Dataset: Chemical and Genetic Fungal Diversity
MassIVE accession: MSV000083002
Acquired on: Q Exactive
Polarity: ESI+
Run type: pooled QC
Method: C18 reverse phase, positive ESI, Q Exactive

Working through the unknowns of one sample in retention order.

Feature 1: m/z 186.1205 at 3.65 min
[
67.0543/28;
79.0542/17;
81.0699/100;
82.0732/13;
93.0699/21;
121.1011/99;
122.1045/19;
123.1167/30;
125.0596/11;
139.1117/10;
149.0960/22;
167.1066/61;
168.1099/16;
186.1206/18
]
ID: Likely formula C10H16O3 ([M+H]+, ion C10H17O3+). What was isolated is the M+1 isotope of that ion. Confidence 0.88.

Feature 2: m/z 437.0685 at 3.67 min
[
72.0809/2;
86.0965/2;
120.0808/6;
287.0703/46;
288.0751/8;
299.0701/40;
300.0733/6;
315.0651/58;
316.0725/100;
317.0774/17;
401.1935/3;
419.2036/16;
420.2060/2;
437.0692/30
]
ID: Fragments with one fitting formula: 120.0808 C8H10N+. Ranked ion formulas (unconfirmed): C15H21N2O9S2+ (84% of fragment height).

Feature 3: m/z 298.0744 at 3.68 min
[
130.0652/6 C9H8N+;
164.0528/4 C9H10NS+;
173.0835/6;
206.0636/36 C11H12NOS+ loss of C2H4O4;
210.0584/6 C10H12NO2S+ loss of C3H4O3;
234.0585/5 C12H12NO2S+ loss of CH2O2 + H2O;
238.0536/3;
243.0921/3;
252.0690/85 C12H14NO3S+ loss of CH2O2;
253.0719/7;
257.0421/100;
258.0455/9;
261.1025/3;
298.0742/35 C13H16NO5S+ (precursor)
]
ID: Best ion formula, uncertain: C13H16NO5S+. Confidence 0.57.

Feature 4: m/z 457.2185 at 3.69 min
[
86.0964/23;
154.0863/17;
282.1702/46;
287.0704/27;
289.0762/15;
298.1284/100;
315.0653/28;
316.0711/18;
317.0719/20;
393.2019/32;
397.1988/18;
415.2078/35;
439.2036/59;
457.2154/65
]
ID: Neutral losses: C2H2O to 415.2078, CH2O2 + H2O to 393.2019. Fragments with one fitting formula: 154.0863 C8H12NO2+, 86.0964 C5H12N+. Possible markers: 86.0964 (leucine or isoleucine immonium).

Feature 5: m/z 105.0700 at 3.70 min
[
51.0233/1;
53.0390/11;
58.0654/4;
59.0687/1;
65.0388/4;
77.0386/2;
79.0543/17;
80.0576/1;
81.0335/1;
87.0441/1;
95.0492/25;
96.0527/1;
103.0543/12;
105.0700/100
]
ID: The ion is C8H9+.

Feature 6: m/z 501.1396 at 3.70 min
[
147.0443/5 C9H7O2+;
175.0390/11 C10H7O3+;
193.0497/11 C10H9O4+;
203.0702/3;
205.0496/15 C11H9O4+;
308.0676/6;
323.0914/10 C19H15O5+;
325.1071/20 C19H17O5+;
326.0783/42 C18H14O6+•;
327.0819/5;
351.0862/100 C20H15O6+;
352.0895/12;
369.0968/11 C20H17O7+;
483.2556/3
]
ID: Likely formula C25H24O11 ([M+H]+, ion C25H25O11+). Confidence 0.75.

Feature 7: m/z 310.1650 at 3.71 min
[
59.0494/19 C3H7O+;
81.0699/11 C6H9+;
86.0965/11;
99.0805/9 C6H11O+;
135.0441/16 C8H7O2+;
136.0476/14;
168.0782/32 C9H12O3+•;
197.0447/11 C9H9O5+;
225.0314/8;
247.0977/12;
265.1072/100 C14H17O5+ loss of C2H7N;
266.1107/10;
275.0920/13;
286.0864/8
]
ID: Likely formula C16H20O5 ([M+NH4]+, ion C16H24NO5+). Confidence 0.83.

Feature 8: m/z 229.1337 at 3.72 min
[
84.0444/2;
105.0700/56 C8H9+;
106.0732/3;
125.0710/100 C6H9N2O+;
126.0746/3;
229.1337/72 C14H17N2O+ (precursor)
]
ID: Likely formula C14H16N2O ([M+H]+, ion C14H17N2O+). Confidence 0.88.

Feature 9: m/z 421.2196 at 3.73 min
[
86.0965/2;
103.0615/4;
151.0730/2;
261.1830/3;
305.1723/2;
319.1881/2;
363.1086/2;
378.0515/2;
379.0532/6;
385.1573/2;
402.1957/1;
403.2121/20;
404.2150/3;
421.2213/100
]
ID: Fragments with one fitting formula: 86.0965 C5H12N+.

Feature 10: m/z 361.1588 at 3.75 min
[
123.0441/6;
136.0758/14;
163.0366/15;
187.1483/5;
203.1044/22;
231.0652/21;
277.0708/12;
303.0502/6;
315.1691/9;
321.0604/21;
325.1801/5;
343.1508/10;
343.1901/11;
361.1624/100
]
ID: Fragments with one fitting formula: 136.0758 C8H10NO+, 123.0441 C7H7O2+. Possible markers: 136.0758 (tyrosine immonium).

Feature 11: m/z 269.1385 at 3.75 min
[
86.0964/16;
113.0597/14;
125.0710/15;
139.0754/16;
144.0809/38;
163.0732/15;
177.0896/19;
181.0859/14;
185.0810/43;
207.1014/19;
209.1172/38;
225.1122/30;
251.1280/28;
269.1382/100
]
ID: Neutral losses: H2O to 251.1280, C2H4O2 to 209.1172. Fragments with one fitting formula: 144.0809 C10H10N+, 125.0710 C6H9N2O+, 113.0597 C6H9O2+, 86.0964 C5H12N+. Possible markers: 86.0964 (leucine or isoleucine immonium).

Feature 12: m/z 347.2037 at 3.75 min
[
109.1012/4 C8H13+;
133.1012/3;
154.0499/4;
163.0727/100 C6H7N6+;
164.0773/3;
177.0884/15 C7H9N6+;
182.0449/7 C8H8NO4+;
207.0991/9;
209.1146/10;
239.1252/55;
240.1279/4;
315.1779/4;
329.2115/4;
330.1700/12
]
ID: [M+H]+ of C13H26N6O5; best candidate, uncertain: COCNc1nc(N(COC)COC)nc(N(COC)COC)n1. Likely class: Triazines. Confidence 0.67.
Candidates for C13H26N6O5 [M+H]+, with the chance of each: 0.67 COCNc1nc(N(COC)COC)nc(N(COC)COC)n1 | 0.33 none of these

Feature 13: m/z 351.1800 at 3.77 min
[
123.0441/54 C7H7O2+;
139.0391/33 C7H7O3+;
153.0547/44 C8H9O3+;
161.0962/63 C11H13O+;
163.1118/35 C11H15O+;
179.1068/66 C11H15O2+;
237.1275/43 C17H17O+;
255.1381/67 C17H19O2+ loss of C2H8O4;
265.1224/40 C18H17O2+ loss of CH10O4;
283.1330/80 C18H19O3+ loss of CH8O3;
301.1435/96 C18H21O4+ loss of CH6O2;
333.0759/100;
333.1694/62 C19H25O5+ loss of H2O;
351.1794/47 C19H27O6+ (precursor)
]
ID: Likely formula C19H26O6 ([M+H]+, ion C19H27O6+). Confidence 0.84.
Candidates for C19H26O6 [M+H]+, with the chance of each: 0.07 COC(=O)C(C)=CCCC(C)=CCC1(CC(=O)O)CC(=O)CCC1=O | 0.03 C=C(CCC(=O)O)C1CCC2(C)OC3=C(CC12)C(=O)C(OC)CC3O (in silico) | 0.90 none of these

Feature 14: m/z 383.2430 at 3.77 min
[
107.0856/20 C8H11+;
109.1013/22 C8H13+;
121.1013/26 C9H13+;
123.0441/30 C7H7O2+;
141.0548/25 C7H9O3+;
149.1326/19 C11H17+;
189.1639/21 C14H21+;
272.0682/35;
329.2111/37 C21H29O3+ loss of 3 H2O;
341.1358/24;
342.1393/100;
343.1492/24;
347.2215/30 C21H31O4+ loss of 2 H2O;
365.2326/18 C21H33O5+ loss of H2O
]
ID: Likely formula C21H34O6 ([M+H]+, ion C21H35O6+). Likely class: Prenol lipids. Confidence 0.99.

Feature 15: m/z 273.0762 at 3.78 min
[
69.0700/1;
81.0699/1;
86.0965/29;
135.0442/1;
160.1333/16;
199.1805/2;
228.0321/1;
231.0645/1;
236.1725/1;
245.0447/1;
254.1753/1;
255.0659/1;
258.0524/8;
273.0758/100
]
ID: Fragments with one fitting formula: 86.0965 C5H12N+. Possible markers: 86.0965 (leucine or isoleucine immonium).

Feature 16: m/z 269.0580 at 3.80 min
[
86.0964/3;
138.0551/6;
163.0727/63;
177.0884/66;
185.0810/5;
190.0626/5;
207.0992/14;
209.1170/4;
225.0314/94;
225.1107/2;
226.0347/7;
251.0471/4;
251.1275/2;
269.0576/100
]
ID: Best ion formula, uncertain: C13H14ClO4+.

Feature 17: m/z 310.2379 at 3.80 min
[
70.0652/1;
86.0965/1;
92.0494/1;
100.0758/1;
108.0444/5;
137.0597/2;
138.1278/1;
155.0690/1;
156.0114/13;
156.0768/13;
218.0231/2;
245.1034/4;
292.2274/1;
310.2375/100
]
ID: The ion is C18H32NO3+. A better scan would help confirm this.

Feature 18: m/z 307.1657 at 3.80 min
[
72.0809/44 C4H10N+;
86.0965/5 C5H12N+;
114.0914/92 C6H12NO+;
120.0809/100 C8H10N+;
135.0441/15 C8H7O2+;
142.0864/28 C7H12NO2+;
159.0653/6 C7H11O4+;
166.0863/100 C9H12NO2+;
167.0900/5;
249.0548/8;
266.0814/9;
276.9956/5;
288.1957/9;
290.2115/6
]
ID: Tentatively Acetyl-valyl-phenylalanine, CC(=O)NC(C(=O)NC(Cc1ccccc1)C(=O)O)C(C)C or a related isomer (C16H22N2O4, [M+H]+). Confidence 0.55.
Candidates for C16H22N2O4 [M+H]+, with the chance of each: 0.55 Acetyl-valyl-phenylalanine, CC(=O)NC(C(=O)NC(Cc1ccccc1)C(=O)O)C(C)C | 0.45 none of these

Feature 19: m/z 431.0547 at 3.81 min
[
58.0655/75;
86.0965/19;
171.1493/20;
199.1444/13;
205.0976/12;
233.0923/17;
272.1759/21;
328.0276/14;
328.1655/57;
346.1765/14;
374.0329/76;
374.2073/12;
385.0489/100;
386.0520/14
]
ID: Best ion formula, uncertain: C19H15N2O8S+. A better scan would help confirm this.

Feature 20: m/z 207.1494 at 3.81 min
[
69.0448/3;
96.0556/2;
133.0649/3;
135.0441/9;
147.0441/4;
161.0961/4 C11H13O+ loss of CH6N2;
163.1230/19 C10H15N2+ loss of C2H4O;
177.0883/56;
178.0925/2;
189.0924/3;
189.1387/100 C12H17N2+ loss of H2O;
190.1421/7;
193.0496/3;
207.1493/74 C12H19N2O+ (precursor)
]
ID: Best ion formula, uncertain: C12H19N2O+. Confidence 0.84.

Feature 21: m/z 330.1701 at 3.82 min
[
112.0394/5 C5H6NO2+;
133.1013/5 C10H13+;
140.0343/6 C6H6NO3+;
154.0499/7 C7H8NO3+;
163.0727/33;
164.0342/4 C8H6NO3+;
177.0885/17;
182.0449/54 C8H8NO4+;
182.0783/4;
184.0606/7 C8H10NO4+;
207.0991/11;
225.1095/3;
312.1598/6 C19H22NO3+ loss of H2O;
330.1703/100 C19H24NO4+ (precursor)
]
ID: Likely formula C19H23NO4 ([M+H]+, ion C19H24NO4+). Confidence 0.71.

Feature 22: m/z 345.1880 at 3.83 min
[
100.1122/2;
163.0727/56;
164.0772/2;
177.0884/100;
178.0925/4;
187.1480/1;
204.1077/1;
207.0990/66;
208.1023/4;
239.1252/10 C11H20NaO4+;
253.1409/4;
269.1356/6 C12H22NaO5+ loss of C3H8O2;
283.1516/3
]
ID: Best ion formula, uncertain: C15H30NaO7+. Another ion of the same compound would help confirm this. Confidence 0.65.

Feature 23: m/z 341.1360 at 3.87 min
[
83.0128/1 C4H3O2+;
97.1013/3 C7H13+;
115.0866/1;
125.0962/3 C8H13O+;
126.0550/1;
153.1276/1 C10H17O+;
154.0501/2;
161.0922/1;
181.1225/13 C11H17O2+;
193.0980/1;
252.1597/4;
278.0502/1;
319.0768/1;
341.1359/100 C18H22NaO5+ (precursor)
]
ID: Best ion formula, uncertain: C18H22NaO5+. A better scan would help confirm this. Confidence 0.70.

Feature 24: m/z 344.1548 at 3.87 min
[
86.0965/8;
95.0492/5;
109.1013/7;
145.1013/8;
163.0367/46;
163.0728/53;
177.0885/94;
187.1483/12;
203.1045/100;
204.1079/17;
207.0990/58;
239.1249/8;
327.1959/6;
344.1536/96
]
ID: Fragments with one fitting formula: 109.1013 C8H13+, 95.0492 C6H7O+, 86.0965 C5H12N+.

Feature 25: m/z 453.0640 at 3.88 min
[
286.0625/13 C19H10O3+•;
287.0703/98 C19H11O3+;
288.0751/18;
314.0580/8;
315.0653/63 C20H11O4+;
316.0718/35;
333.0762/12 C20H13O5+;
343.0422/13 C21H11O3S+;
371.0371/34;
389.0478/8 C22H13O5S+ loss of CH2O2 + H2O;
399.0320/14;
417.0426/7 C23H13O6S+ loss of 2 H2O;
435.0533/100 C23H15O7S+ loss of H2O;
436.0566/16
]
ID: Likely formula C23H16O8S ([M+H]+, ion C23H17O8S+). Confidence 0.78.

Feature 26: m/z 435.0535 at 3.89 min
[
198.1129/3;
287.0704/14 C19H11O3+;
313.1050/6;
315.0653/22 C20H11O4+;
316.0728/100 C20H12O4+•;
317.0763/13;
329.0266/5;
347.0370/7 C20H11O4S+ loss of C3H4O3;
371.0371/12;
389.1030/4;
399.0322/9;
399.1774/3;
417.1867/11;
435.0533/66 C23H15O7S+ (precursor)
]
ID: Best ion formula, uncertain: C23H15O7S+. Another ion of the same compound would help confirm this. Confidence 0.76.

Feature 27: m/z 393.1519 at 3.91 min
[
112.0758/5;
180.1020/10;
196.0970/12;
197.0814/5 C10H13O4+;
198.1127/14;
279.0954/12;
313.1411/7 C17H22NaO4+ loss of CH4O4;
329.1360/6 C17H22NaO5+ loss of CH2O2 + H2O;
351.1915/11;
357.1309/45;
358.1342/6;
375.1414/100 C18H24NaO7+ loss of H2O;
376.1442/13;
393.1475/36 C18H26NaO8+ (precursor)
]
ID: Best ion formula, uncertain: C18H26NaO8+. Confidence 0.56.

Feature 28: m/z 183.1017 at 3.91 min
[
55.0546/4 C4H7+;
67.0544/3 C5H7+;
72.0809/3;
93.0699/3 C7H9+ loss of C3H6O3;
95.0492/3 C6H7O+ loss of C4H8O2;
111.0441/11 C6H7O2+ loss of C4H8O;
123.0441/13 C7H7O2+ loss of C3H8O;
123.0804/3 C8H11O+ loss of C2H4O2;
125.0598/7 C7H9O2+ loss of C3H6O;
139.0755/10 C8H11O2+ loss of C2H4O;
142.0499/4;
165.0911/10 C10H13O2+ loss of H2O;
167.0703/5 C9H11O3+ loss of CH4;
183.1017/100 C10H15O3+ (precursor)
]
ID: Likely formula C10H14O3 ([M+H]+, ion C10H15O3+). Confidence 0.85.

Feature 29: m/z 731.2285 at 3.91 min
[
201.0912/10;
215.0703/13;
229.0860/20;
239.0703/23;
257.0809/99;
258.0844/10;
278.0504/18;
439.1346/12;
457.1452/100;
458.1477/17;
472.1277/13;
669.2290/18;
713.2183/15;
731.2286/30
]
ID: Neutral losses: H2O to 713.2183. Ranked ion formulas (unconfirmed): C32H38F3N2O14+ (100% of fragment height); C34H39N2O16+ (97% of fragment height). The first would be C32H37F3N2O14 as [M+H]+. If C32H38F3N2O14+: assigned ions: 713.2183 C32H36F3N2O13+, 278.0504 C9H12NO9+, 257.0809 C15H13O4+, 239.0703 C15H11O3+, 229.0860 C14H13O3+, 215.0703 C13H11O3+, 201.0912 C13H13O2+.
